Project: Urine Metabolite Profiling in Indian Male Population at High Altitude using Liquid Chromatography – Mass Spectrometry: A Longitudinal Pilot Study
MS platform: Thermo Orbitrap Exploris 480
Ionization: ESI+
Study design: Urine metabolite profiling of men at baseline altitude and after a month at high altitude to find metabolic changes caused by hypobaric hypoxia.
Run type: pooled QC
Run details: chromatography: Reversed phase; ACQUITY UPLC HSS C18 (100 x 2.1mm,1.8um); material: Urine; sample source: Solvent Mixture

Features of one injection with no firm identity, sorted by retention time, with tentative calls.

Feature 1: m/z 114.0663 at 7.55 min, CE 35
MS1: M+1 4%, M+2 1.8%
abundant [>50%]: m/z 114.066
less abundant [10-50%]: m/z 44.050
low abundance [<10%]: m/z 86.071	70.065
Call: Likely formula C4H7N3O ([M+H]+, ion C4H8N3O+).
Chance of each structure for C4H7N3O [M+H]+: Creatinine, CN1CC(=O)NC1=N, p=0.36; other, p=0.64
Peak assignments: 114.066 = C4H8N3O+ precursor; 86.071 = C3H8N3+ loss of CO; 44.050 = C2H6N+ loss of C2H2N2O

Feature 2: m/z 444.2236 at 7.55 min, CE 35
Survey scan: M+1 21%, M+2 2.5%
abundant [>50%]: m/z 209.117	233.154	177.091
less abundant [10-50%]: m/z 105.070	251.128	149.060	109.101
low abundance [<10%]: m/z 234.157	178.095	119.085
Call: Best ion formula, uncertain: C21H34NO9+. The call may need more than this one scan.
Peak assignments: 251.128 = C14H19O4+; 233.154 = C15H21O2+; 209.117 = C12H17O3+; 177.091 = C11H13O2+; 149.060 = C9H9O2+; 119.085 = C9H11+; 109.101 = C8H13+; 105.070 = C8H9+

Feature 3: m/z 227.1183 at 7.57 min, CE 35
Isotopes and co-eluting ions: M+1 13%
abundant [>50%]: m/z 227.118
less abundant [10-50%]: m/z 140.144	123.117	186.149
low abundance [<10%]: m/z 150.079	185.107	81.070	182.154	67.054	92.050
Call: Ion formula C14H15N2O+; adduct and structure open.

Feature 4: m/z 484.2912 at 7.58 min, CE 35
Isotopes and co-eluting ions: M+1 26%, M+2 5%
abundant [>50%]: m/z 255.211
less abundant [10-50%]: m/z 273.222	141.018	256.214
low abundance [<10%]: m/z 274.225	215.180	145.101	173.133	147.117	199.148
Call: [M+NH4]+ of C25H38O8; probably Androsterone glucuronide, CC12CCC3C(CCC4CC(OC5OC(C(=O)O)C(O)C(O)C5O)CCC43C)C1CCC2=O or a near isomer. Likely class: Steroids and steroid derivatives.
Chance of each structure for C25H38O8 [M+NH4]+: Androsterone glucuronide, CC12CCC3C(CCC4CC(OC5OC(C(=O)O)C(O)C(O)C5O)CCC43C)C1CCC2=O, p=0.75; 5alpha-dihydrotestosterone 17-O-(beta-glucuronate), CC12CCC(=O)CC1CCC1C2CCC2(C)C(OC3OC(C(=O)O)C(O)C(O)C3O)CCC12, p=0.05; other, p=0.20
Peak assignments: 273.222 = C19H29O+; 255.211 = C19H27+; 215.180 = C16H23+; 199.148 = C15H19+; 173.133 = C13H17+; 147.117 = C11H15+; 145.101 = C11H13+; 141.018 = C6H5O4+

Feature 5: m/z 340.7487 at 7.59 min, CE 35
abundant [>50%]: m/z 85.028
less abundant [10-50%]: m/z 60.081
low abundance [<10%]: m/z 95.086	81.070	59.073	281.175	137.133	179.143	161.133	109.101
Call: Low-mass fragments fit 137.133 C10H17+, 95.086 C7H11+, 85.028 C4H5O2+, 81.070 C6H9+, 60.081 C3H10N+. Often a marker: 85.028 (the acylcarnitine marker); isomers are possible.

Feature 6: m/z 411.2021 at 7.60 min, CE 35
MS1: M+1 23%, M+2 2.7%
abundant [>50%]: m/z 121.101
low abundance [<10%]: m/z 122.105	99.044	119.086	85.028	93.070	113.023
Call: Best ion formula, uncertain: C21H31O8+.
Peak assignments: 121.101 = C9H13+; 119.086 = C9H11+; 99.044 = C5H7O2+

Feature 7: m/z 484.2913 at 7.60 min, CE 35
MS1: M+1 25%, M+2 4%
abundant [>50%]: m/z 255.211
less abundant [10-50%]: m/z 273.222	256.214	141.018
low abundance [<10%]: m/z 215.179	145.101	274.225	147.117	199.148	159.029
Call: [M+NH4]+ of C25H38O8; probably Androsterone glucuronide, CC12CCC3C(CCC4CC(OC5OC(C(=O)O)C(O)C(O)C5O)CCC43C)C1CCC2=O or a near isomer. Likely class: Steroids and steroid derivatives.
Chance of each structure for C25H38O8 [M+NH4]+: Androsterone glucuronide, CC12CCC3C(CCC4CC(OC5OC(C(=O)O)C(O)C(O)C5O)CCC43C)C1CCC2=O, p=0.75; 5alpha-dihydrotestosterone 17-O-(beta-glucuronate), CC12CCC(=O)CC1CCC1C2CCC2(C)C(OC3OC(C(=O)O)C(O)C(O)C3O)CCC12, p=0.05; other, p=0.20
Peak assignments: 273.222 = C19H29O+; 255.211 = C19H27+; 215.179 = C16H23+; 199.148 = C15H19+; 147.117 = C11H15+; 145.101 = C11H13+; 141.018 = C6H5O4+

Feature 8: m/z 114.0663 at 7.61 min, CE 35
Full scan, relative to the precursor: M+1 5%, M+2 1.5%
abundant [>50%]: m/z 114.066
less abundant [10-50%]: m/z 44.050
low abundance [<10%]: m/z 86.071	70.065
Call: Likely formula C4H7N3O ([M+H]+, ion C4H8N3O+).
Chance of each structure for C4H7N3O [M+H]+: Creatinine, CN1CC(=O)NC1=N, p=0.36; other, p=0.64
Peak assignments: 114.066 = C4H8N3O+ precursor; 86.071 = C3H8N3+ loss of CO; 44.050 = C2H6N+ loss of C2H2N2O

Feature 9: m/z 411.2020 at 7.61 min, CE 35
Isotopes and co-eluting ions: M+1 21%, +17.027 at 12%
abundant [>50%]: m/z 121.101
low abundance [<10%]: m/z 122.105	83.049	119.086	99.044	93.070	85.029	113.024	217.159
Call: Best ion formula, uncertain: C21H31O8+.
Peak assignments: 121.101 = C9H13+; 119.086 = C9H11+; 113.024 = C5H5O3+; 99.044 = C5H7O2+; 93.070 = C7H9+; 85.029 = C4H5O2+; 83.049 = C5H7O+

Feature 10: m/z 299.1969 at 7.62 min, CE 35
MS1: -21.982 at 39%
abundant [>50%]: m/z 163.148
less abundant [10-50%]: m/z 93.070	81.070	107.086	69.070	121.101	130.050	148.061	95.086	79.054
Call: Low-mass fragments fit 163.148 C12H19+, 148.061 C5H10NO4+, 130.050 C5H8NO3+, 121.101 C9H13+, 107.086 C8H11+, 95.086 C7H11+, 93.070 C7H9+, 81.070 C6H9+, 79.054 C6H7+, 69.070 C5H9+.

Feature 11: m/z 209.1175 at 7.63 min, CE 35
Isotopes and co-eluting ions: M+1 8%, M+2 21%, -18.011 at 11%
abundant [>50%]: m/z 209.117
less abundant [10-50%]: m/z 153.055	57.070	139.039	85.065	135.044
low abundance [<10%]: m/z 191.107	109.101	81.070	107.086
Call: Ion formula C12H17O3+; adduct and structure open. A better scan would help confirm this.
Peak assignments: 209.117 = C12H17O3+ precursor; 191.107 = C12H15O2+ loss of H2O; 153.055 = C8H9O3+ loss of C4H8; 139.039 = C7H7O3+ loss of C5H10; 135.044 = C8H7O2+ loss of C4H10O; 109.101 = C8H13+; 107.086 = C8H11+; 85.065 = C5H9O+; 81.070 = C6H9+; 57.070 = C4H9+

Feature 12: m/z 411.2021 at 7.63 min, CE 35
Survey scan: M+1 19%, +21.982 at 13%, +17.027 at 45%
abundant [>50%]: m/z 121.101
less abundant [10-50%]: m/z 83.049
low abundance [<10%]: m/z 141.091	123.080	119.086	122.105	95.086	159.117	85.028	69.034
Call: Best ion formula, uncertain: C21H31O8+.
Peak assignments: 159.117 = C12H15+; 141.091 = C8H13O2+; 123.080 = C8H11O+; 121.101 = C9H13+; 119.086 = C9H11+; 95.086 = C7H11+; 85.028 = C4H5O2+; 83.049 = C5H7O+; 69.034 = C4H5O+

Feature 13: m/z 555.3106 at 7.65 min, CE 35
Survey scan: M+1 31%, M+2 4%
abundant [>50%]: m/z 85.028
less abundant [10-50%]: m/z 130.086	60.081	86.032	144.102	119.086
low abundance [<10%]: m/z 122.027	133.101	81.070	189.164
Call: Candidate ion formulas, none certain: C28H47N2O7S+ (90% of fragment height). Assuming C28H47N2O7S+: peaks explained: 189.164 C14H21+, 144.102 C7H14NO2+, 133.101 C10H13+, 130.086 C6H12NO2+, 122.027 C3H8NO2S+, 119.086 C9H11+, 85.028 C4H5O2+, 81.070 C6H9+, 60.081 C3H10N+.

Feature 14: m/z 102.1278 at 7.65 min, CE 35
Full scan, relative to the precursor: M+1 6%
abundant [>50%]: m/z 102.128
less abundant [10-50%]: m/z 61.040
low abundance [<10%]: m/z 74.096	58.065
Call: Ion formula C6H16N+; adduct and structure open.

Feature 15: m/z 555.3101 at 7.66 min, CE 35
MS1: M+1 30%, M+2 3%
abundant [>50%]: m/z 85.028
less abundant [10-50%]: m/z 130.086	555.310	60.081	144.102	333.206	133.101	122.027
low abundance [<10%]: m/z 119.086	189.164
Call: Candidate ion formulas, none certain: C28H47N2O7S+ (100% of fragment height). Assuming C28H47N2O7S+: peaks explained: 333.206 C20H29O4+, 189.164 C14H21+, 144.102 C7H14NO2+, 133.101 C10H13+, 130.086 C6H12NO2+, 122.027 C3H8NO2S+, 119.086 C9H11+, 85.028 C4H5O2+, 60.081 C3H10N+.

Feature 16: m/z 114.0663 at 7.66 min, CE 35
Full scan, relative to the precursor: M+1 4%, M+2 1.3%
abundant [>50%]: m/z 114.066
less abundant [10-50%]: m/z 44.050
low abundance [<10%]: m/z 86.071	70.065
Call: Likely formula C4H7N3O ([M+H]+, ion C4H8N3O+).
Chance of each structure for C4H7N3O [M+H]+: Creatinine, CN1CC(=O)NC1=N, p=0.36; other, p=0.64
Peak assignments: 114.066 = C4H8N3O+ precursor; 86.071 = C3H8N3+ loss of CO; 44.050 = C2H6N+ loss of C2H2N2O

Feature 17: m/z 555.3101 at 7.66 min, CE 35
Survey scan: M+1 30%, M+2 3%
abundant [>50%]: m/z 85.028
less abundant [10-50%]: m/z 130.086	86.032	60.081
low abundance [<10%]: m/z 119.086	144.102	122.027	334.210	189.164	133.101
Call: Candidate ion formulas, none certain: C28H47N2O7S+ (90% of fragment height). Assuming C28H47N2O7S+: fragments: 189.164 C14H21+, 144.102 C7H14NO2+, 133.101 C10H13+, 130.086 C6H12NO2+, 122.027 C3H8NO2S+, 119.086 C9H11+, 85.028 C4H5O2+, 60.081 C3H10N+.

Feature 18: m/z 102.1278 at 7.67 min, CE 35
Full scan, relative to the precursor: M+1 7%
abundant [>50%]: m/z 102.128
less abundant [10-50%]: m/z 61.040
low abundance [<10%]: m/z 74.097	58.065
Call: Ion formula C6H16N+; adduct and structure open.

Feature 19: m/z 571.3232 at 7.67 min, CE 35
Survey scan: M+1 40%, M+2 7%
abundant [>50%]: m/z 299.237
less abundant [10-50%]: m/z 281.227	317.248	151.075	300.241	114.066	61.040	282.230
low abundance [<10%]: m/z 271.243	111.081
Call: Candidate ion formulas, none certain: C28H47N2O10+ (94% of fragment height). Top candidate: [M+NH4]+ of C28H43NO10. Assuming C28H47N2O10+: peaks explained: 317.248 C21H33O2+, 299.237 C21H31O+, 281.227 C21H29+, 271.243 C20H31+, 151.075 C9H11O2+, 111.081 C7H11O+.

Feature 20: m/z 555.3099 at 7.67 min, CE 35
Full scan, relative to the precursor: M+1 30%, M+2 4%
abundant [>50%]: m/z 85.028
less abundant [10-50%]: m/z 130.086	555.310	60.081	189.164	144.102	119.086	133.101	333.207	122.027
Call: Candidate ion formulas, none certain: C28H47N2O7S+ (100% of fragment height). Low-mass fragments fit 144.102 C7H14NO2+, 133.101 C10H13+, 130.086 C6H12NO2+, 119.086 C9H11+, 85.028 C4H5O2+, 60.081 C3H10N+. Often a marker: 85.028 (the acylcarnitine marker); isomers are possible.

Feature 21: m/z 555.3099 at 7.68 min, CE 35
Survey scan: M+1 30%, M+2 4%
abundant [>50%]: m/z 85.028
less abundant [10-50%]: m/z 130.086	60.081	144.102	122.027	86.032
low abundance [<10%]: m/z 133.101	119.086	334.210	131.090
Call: Candidate ion formulas, none certain: C28H47N2O7S+ (91% of fragment height). Low-mass fragments fit 144.102 C7H14NO2+, 133.101 C10H13+, 130.086 C6H12NO2+, 119.086 C9H11+, 85.028 C4H5O2+, 60.081 C3H10N+. Often a marker: 85.028 (the acylcarnitine marker); isomers are possible.

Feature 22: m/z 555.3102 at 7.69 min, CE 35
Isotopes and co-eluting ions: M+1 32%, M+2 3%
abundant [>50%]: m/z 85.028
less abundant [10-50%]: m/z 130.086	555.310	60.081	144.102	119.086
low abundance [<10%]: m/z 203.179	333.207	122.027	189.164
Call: Candidate ion formulas, none certain: C28H47N2O7S+ (100% of fragment height). Assuming C28H47N2O7S+: assigned ions: 333.207 C20H29O4+, 203.179 C15H23+, 189.164 C14H21+, 144.102 C7H14NO2+, 130.086 C6H12NO2+, 122.027 C3H8NO2S+, 119.086 C9H11+, 85.028 C4H5O2+, 60.081 C3H10N+.

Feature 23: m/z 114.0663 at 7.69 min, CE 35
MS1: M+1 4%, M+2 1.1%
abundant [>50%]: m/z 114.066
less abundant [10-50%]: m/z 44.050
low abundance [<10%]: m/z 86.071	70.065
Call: Likely formula C4H7N3O ([M+H]+, ion C4H8N3O+).
Chance of each structure for C4H7N3O [M+H]+: Creatinine, CN1CC(=O)NC1=N, p=0.36; other, p=0.64
Peak assignments: 114.066 = C4H8N3O+ precursor; 86.071 = C3H8N3+ loss of CO; 44.050 = C2H6N+ loss of C2H2N2O

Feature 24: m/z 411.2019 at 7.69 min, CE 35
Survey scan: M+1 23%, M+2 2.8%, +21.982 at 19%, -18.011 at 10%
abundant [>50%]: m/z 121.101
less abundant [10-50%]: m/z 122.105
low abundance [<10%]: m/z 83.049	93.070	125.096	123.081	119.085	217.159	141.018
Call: Best ion formula, uncertain: C21H31O8+.
Peak assignments: 121.101 = C9H13+; 93.070 = C7H9+; 83.049 = C5H7O+

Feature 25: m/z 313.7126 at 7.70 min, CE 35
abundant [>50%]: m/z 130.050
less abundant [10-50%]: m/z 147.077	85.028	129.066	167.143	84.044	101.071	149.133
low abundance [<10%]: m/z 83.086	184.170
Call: Low-mass fragments fit 101.071 C4H9N2O+, 85.028 C4H5O2+, 84.044 C4H6NO+, 83.086 C6H11+.

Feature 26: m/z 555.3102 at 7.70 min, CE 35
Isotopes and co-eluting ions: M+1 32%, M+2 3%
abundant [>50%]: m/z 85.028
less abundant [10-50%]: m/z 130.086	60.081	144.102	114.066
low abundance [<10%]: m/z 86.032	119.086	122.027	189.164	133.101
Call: Candidate ion formulas, none certain: C28H47N2O7S+ (86% of fragment height). Assuming C28H47N2O7S+: main product ions: 189.164 C14H21+, 144.102 C7H14NO2+, 133.101 C10H13+, 130.086 C6H12NO2+, 122.027 C3H8NO2S+, 119.086 C9H11+, 85.028 C4H5O2+, 60.081 C3H10N+.

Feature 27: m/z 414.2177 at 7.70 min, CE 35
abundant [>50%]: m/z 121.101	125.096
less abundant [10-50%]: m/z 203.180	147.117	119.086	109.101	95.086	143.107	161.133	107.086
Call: Candidate ion formulas, none certain: C17H38NO6P2+ (92% of fragment height); C26H28N3O2+ (84% of fragment height). Top candidate: [M+H]+ of C17H37NO6P2. Assuming C17H38NO6P2+: main product ions: 203.180 C15H23+, 161.133 C12H17+, 147.117 C11H15+, 143.107 C8H15O2+, 125.096 C8H13O+, 121.101 C9H13+, 119.086 C9H11+, 109.101 C8H13+, 107.086 C8H11+, 95.086 C7H11+. The spectrum may be mixed.

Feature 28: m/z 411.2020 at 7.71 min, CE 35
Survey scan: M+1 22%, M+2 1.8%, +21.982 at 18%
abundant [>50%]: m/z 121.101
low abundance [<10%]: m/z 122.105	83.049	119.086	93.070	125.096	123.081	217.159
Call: Best ion formula, uncertain: C21H31O8+.
Peak assignments: 125.096 = C8H13O+; 121.101 = C9H13+; 119.086 = C9H11+; 93.070 = C7H9+; 83.049 = C5H7O+

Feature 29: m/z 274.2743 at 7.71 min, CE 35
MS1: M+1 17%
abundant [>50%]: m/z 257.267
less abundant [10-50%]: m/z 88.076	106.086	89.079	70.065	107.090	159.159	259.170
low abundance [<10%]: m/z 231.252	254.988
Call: Ion formula C16H36NO2+; adduct and structure open. Much of the strong signal is not assigned to this ion.

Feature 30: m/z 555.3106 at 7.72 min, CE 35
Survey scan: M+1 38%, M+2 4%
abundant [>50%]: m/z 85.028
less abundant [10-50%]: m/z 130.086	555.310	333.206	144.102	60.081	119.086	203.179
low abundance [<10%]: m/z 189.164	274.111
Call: Candidate ion formulas, none certain: C28H47N2O7S+ (96% of fragment height). Assuming C28H47N2O7S+: assigned ions: 333.206 C20H29O4+, 274.111 C12H20NO4S+, 203.179 C15H23+, 189.164 C14H21+, 144.102 C7H14NO2+, 130.086 C6H12NO2+, 119.086 C9H11+, 85.028 C4H5O2+, 60.081 C3H10N+.

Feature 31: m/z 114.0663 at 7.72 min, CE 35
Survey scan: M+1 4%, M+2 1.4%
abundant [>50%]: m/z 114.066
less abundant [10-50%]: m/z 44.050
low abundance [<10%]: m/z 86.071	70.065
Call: Likely formula C4H7N3O ([M+H]+, ion C4H8N3O+).
Chance of each structure for C4H7N3O [M+H]+: Creatinine, CN1CC(=O)NC1=N, p=0.30; other, p=0.70
Peak assignments: 114.066 = C4H8N3O+ precursor; 86.071 = C3H8N3+ loss of CO; 44.050 = C2H6N+ loss of C2H2N2O

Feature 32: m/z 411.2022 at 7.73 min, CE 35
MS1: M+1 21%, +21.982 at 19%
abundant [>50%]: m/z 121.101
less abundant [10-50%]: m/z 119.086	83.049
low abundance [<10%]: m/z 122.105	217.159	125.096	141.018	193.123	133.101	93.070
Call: Best ion formula, uncertain: C21H31O8+.
Peak assignments: 217.159 = C15H21O+; 193.123 = C12H17O2+; 141.018 = C6H5O4+; 125.096 = C8H13O+; 121.101 = C9H13+; 119.086 = C9H11+; 83.049 = C5H7O+

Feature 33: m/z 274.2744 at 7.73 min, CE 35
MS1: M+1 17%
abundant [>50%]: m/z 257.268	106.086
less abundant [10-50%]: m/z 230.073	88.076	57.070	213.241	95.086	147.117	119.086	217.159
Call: Ion formula C16H36NO2+; adduct and structure open.

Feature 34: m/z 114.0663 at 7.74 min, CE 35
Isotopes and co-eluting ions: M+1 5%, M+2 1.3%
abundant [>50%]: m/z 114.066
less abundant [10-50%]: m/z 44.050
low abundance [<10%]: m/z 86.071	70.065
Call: Likely formula C4H7N3O ([M+H]+, ion C4H8N3O+).
Chance of each structure for C4H7N3O [M+H]+: Creatinine, CN1CC(=O)NC1=N, p=0.30; other, p=0.70
Peak assignments: 114.066 = C4H8N3O+ precursor; 86.071 = C3H8N3+ loss of CO; 44.050 = C2H6N+ loss of C2H2N2O
